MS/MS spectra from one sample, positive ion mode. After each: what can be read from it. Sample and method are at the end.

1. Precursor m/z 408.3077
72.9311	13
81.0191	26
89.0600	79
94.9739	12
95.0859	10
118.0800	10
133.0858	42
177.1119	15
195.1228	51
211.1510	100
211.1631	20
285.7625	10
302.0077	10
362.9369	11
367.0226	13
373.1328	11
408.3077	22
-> Low-mass fragments fit 133.0858 C6H13O3+, 95.0859 C7H11+, 89.0600 C4H9O2+. Commonly read as 133.0858 (polyethylene glycol unit), 89.0600 (polyethylene glycol unit), though other structures fit. The spectrum may be mixed. tR 1176 s. CE 30.

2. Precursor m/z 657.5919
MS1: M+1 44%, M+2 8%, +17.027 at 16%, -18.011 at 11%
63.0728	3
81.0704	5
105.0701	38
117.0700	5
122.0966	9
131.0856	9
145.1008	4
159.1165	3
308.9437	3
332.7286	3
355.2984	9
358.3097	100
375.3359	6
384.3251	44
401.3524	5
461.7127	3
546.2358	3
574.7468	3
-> Best ion formula, uncertain: C42H77N2O3+. tR 1178 s. CE 30.
Peak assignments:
81.0704 C6H9+
105.0701 C8H9+
117.0700 C9H9+
122.0966 C8H12N+
131.0856 C10H11+
358.3097 C24H40NO+
401.3524 C26H45N2O+

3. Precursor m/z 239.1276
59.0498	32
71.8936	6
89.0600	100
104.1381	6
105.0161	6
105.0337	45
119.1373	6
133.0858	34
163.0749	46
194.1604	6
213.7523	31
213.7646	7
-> Best ion formula, uncertain: C13H19O4+. This spectrum alone may not be enough to confirm it. The spectrum may be mixed. tR 1177 s. CE 30.
Peak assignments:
59.0498 C3H7O+
89.0600 C4H9O2+
105.0337 C7H5O+
133.0858 C6H13O3+
163.0749 C10H11O2+ (loss of C3H8O2)

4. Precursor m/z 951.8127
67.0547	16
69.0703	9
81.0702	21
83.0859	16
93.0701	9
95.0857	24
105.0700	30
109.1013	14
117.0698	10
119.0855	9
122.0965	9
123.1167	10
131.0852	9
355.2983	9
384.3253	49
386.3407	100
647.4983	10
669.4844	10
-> Best ion formula, uncertain: C60H107N2O6+. Another ion of the same compound would help confirm this. The spectrum may be mixed. tR 1178 s. CE 30.
Peak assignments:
67.0547 C5H7+
69.0703 C5H9+
81.0702 C6H9+
83.0859 C6H11+
93.0701 C7H9+
95.0857 C7H11+
105.0700 C8H9+
109.1013 C8H13+
117.0698 C9H9+
119.0855 C9H11+
122.0965 C8H12N+
123.1167 C9H15+
131.0852 C10H11+
384.3253 C26H42NO+
647.4983 C38H67N2O6+
669.4844 C40H65N2O6+

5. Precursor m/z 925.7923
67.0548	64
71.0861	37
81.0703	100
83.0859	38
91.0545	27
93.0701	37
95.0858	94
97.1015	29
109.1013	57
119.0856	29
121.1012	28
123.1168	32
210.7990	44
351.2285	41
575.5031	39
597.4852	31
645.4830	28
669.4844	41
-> Low-mass fragments fit 123.1168 C9H15+, 121.1012 C9H13+, 119.0856 C9H11+, 109.1013 C8H13+, 97.1015 C7H13+, 95.0858 C7H11+, 93.0701 C7H9+, 91.0545 C7H7+, 83.0859 C6H11+, 81.0703 C6H9+, 71.0861 C5H11+, 67.0548 C5H7+. Commonly read as 91.0545 (benzyl or tropylium), though other structures fit. The spectrum may be mixed. tR 1177 s. CE 30.

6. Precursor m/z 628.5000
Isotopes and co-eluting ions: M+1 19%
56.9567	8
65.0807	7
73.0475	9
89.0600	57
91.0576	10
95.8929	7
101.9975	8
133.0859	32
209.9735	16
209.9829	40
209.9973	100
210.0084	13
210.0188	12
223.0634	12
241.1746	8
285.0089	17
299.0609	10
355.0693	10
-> Low-mass fragments fit 133.0859 C6H13O3+, 89.0600 C4H9O2+. Commonly read as 133.0859 (polyethylene glycol unit), 89.0600 (polyethylene glycol unit), though other structures fit. tR 1178 s. CE 30.

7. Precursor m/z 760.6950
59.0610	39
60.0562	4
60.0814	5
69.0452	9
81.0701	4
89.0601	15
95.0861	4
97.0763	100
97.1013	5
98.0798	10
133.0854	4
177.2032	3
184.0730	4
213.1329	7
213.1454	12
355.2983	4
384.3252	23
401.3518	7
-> Low-mass fragments fit 97.0763 C5H9N2+, 89.0601 C4H9O2+, 69.0452 C3H5N2+. Commonly read as 89.0601 (polyethylene glycol unit), though other structures fit. The spectrum may be mixed. tR 1177 s. CE 30.

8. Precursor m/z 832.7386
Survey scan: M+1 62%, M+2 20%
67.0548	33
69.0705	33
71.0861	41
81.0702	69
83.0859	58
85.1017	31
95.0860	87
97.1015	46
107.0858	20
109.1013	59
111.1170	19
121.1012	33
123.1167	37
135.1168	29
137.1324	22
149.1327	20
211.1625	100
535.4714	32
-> Best ion formula, uncertain: C52H98NO6+. tR 1176 s. CE 30.
Peak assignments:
67.0548 C5H7+
69.0705 C5H9+
71.0861 C5H11+
81.0702 C6H9+
83.0859 C6H11+
85.1017 C6H13+
95.0860 C7H11+
97.1015 C7H13+
107.0858 C8H11+
109.1013 C8H13+
111.1170 C8H15+
121.1012 C9H13+
123.1167 C9H15+
135.1168 C10H15+
137.1324 C10H17+
149.1327 C11H17+
535.4714 C34H63O4+

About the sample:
Acquired on: Thermo Q Exactive HF-X Orbitrap
Preparation in this study: Plasma fractionated by FPLC (Superose 6); lipids extracted with MTBE/methanol/water with SPLASH internal standard; reversed-phase C30 LC-MS, Q Exactive HF-X, polarity switching, 200-1400 m/z.
Method: reversed phase C30, polarity switching
Run type: pooled QC
This injection: sec fraction: QC Pool; chromatography: Reversed phase; Thermo Accucore C30 (150 x 2.1 mm, 2.6 µm); sample source: Plasma VLDL Fraction
Dataset: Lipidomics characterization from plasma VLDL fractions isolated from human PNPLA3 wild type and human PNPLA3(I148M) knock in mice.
